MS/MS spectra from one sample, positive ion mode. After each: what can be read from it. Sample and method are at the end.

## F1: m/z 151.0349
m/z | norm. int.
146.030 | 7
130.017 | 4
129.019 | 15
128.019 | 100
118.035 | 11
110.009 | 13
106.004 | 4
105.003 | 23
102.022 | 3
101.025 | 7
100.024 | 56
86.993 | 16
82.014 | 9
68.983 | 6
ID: Likely magnesium adduct ion: MgC5H7N2O2+. Observed at 251 s.

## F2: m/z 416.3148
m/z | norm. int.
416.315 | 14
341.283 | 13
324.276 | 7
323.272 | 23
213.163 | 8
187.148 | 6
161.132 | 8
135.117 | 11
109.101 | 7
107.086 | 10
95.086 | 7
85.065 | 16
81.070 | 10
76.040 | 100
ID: Likely Glycolithocholic acid, CC(CCC(=O)NCC(=O)O)C1CCC2C3CCC4CC(O)CCC4(C)C3CCC12C (C26H43NO4, [M+H-H2O]+). Observed at 251 s.
Structure candidates for C26H43NO4 [M+H-H2O]+, most likely first: Glycolithocholic acid, CC(CCC(=O)NCC(=O)O)C1CCC2C3CCC4CC(O)CCC4(C)C3CCC12C, p=0.83; none of these, p=0.17
Peak assignments: 76.040 C2H6NO2+; 81.070 C6H9+; 85.065 C5H9O+; 95.086 C7H11+; 107.086 C8H11+; 109.101 C8H13+; 135.117 C10H15+; 161.132 C12H17+; 187.148 C14H19+; 213.163 C16H21+; 323.272 C24H35+ loss of C2H7NO3; 341.283 C24H37O+ loss of C2H5NO2; 416.315 precursor

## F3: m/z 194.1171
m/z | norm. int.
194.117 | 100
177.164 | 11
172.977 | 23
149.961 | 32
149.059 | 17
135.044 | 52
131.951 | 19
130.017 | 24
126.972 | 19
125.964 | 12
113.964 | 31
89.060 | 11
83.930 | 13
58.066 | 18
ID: The ion is C11H16NO2+. This scan alone may not settle the call. Observed at 252 s.

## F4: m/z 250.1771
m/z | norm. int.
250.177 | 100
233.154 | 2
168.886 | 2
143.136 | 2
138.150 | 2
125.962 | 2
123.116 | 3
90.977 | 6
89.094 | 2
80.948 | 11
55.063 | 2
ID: The ion is C13H25NNaO2+. Another ion of the same compound would help confirm this. Observed at 255 s.

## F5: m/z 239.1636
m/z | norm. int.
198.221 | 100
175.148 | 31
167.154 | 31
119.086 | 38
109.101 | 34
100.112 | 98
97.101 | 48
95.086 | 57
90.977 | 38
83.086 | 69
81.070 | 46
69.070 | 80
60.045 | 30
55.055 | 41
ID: The ion is C14H23O3+. Observed at 255 s.
Peak assignments: 55.055 C4H7+; 69.070 C5H9+; 81.070 C6H9+; 83.086 C6H11+; 95.086 C7H11+; 97.101 C7H13+; 109.101 C8H13+; 119.086 C9H11+; 175.148 C13H19+ loss of CH2O2 + H2O

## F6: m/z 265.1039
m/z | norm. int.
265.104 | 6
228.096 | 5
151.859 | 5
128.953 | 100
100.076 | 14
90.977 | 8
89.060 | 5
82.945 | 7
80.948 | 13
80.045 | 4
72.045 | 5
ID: Likely inorganic or metal-containing ion. Observed at 257 s.

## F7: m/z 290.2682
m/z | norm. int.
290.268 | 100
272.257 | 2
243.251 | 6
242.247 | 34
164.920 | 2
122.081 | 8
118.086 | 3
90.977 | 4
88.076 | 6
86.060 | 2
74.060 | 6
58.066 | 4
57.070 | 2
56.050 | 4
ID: C16H36NO3+; most likely C16H35NO3 as [M+H]+. No structure assigned. Observed at 262 s.
Structure candidates for C16H35NO3 [M+H]+, most likely first: N,N-bis(2-hydroxyethyl)dodecan-1-amine oxide, CCCCCCCCCCCC[N+]([O-])(CCO)CCO, p=0.49; none of these, p=0.51
Peak assignments: 56.050 C3H6N+; 57.070 C4H9+; 58.066 C3H8N+; 74.060 C3H8NO+; 86.060 C4H8NO+; 88.076 C4H10NO+; 118.086 C5H12NO2+; 122.081 C4H12NO3+; 242.247 C15H32NO+ loss of CH4O2; 272.257 C16H34NO2+ loss of H2O; 290.268 precursor

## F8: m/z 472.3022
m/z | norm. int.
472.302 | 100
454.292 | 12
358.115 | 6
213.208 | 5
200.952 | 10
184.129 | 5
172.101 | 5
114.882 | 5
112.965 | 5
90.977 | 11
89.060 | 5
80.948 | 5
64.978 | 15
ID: The ion is C26H43NNaO5+. Another ion of the same compound would help confirm this. Observed at 264 s.

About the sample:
Source: Homo sapiens
MS platform: Q Exactive
Material: blood plasma
Dataset: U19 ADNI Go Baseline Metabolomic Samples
